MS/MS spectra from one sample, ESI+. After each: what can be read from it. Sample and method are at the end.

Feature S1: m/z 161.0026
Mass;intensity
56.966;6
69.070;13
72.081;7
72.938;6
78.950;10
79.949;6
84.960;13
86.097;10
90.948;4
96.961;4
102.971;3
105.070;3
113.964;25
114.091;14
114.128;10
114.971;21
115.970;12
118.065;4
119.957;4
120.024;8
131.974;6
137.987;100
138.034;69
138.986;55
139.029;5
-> Not annotated. tR 181 s.

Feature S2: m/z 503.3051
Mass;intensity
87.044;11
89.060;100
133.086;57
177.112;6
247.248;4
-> Likely undecaethylene glycol, OCCOCCOCCOCCOCCOCCOCCOCCOCCOCCOCCO (C22H46O12, [M+H]+). Estimated probability 0.86. tR 187 s.
Annotated peaks: 87.044 C4H7O2+; 89.060 C4H9O2+ (*CCOCCO); 133.086 C6H13O3+ (*CCOCCOCCO); 177.112 C8H17O4+ (*CCOCCOCCOCCO)
Structure candidates for C22H46O12 [M+H]+, most likely first: undecaethylene glycol, OCCOCCOCCOCCOCCOCCOCCOCCOCCOCCOCCO, p=0.86; something else, p=0.14

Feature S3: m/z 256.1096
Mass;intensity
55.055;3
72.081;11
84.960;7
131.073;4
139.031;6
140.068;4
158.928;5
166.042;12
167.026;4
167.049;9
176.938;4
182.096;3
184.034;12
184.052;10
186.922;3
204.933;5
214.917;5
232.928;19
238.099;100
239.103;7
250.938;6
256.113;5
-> [M+H]+ of C13H18ClNO2; best candidate, uncertain: Radafaxine, CC1NC(C)(C)COC1(O)c1cccc(Cl)c1. A better scan would help confirm this. Estimated probability 0.51. tR 205 s.
Annotated peaks: 72.081 C4H10N+ (loss of C9H9ClO2); 139.031 C8H8Cl+ (loss of C5H11NO2); 166.042 C9H9ClN+ (loss of C4H10O2); 184.052 C9H11ClNO+ (loss of C4H8O); 238.099 C13H17ClNO+ (loss of H2O); 256.113 C13H19ClNO2+ (precursor)
Structure candidates for C13H18ClNO2 [M+H]+, most likely first: Radafaxine, CC1NC(C)(C)COC1(O)c1cccc(Cl)c1, p=0.51; hydroxybupropion, CC(NC(C)(C)CO)C(=O)c1cccc(Cl)c1, p=0.26; 2-(4-chlorophenyl)-3,5,5-trimethylmorpholin-2-ol, CC1NC(C)(C)COC1(O)c1ccc(Cl)cc1, p=0.08; something else, p=0.15

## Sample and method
MS platform: Q Exactive
Study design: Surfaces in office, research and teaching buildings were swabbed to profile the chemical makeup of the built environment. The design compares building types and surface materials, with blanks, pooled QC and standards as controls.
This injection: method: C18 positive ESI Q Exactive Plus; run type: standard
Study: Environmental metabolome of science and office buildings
